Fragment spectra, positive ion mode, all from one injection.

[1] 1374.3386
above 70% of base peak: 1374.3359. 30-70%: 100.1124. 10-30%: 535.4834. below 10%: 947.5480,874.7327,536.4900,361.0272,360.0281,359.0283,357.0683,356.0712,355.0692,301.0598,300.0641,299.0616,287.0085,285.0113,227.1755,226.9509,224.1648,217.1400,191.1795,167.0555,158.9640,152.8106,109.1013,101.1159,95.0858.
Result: Fragments with one fitting formula: 109.1013 C8H13+, 100.1124 C6H14N+, 95.0858 C7H11+. Eluted at 12.0 min.

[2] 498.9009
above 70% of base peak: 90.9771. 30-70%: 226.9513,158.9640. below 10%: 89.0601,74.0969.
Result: Likely salt cluster ion: C7H3O10F6Na6+. Eluted at 12.0 min.

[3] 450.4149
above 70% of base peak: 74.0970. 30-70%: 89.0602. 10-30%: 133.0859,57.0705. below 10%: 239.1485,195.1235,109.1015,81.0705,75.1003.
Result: Ion formula probably C25H56NO5+. Eluted at 12.0 min.
Peak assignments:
57.0705 C4H9+

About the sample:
Instrument: Q Exactive HF
Sample metadata: run type: blank
Data set: Tuebingen Forest Soil Meta-Metabolome
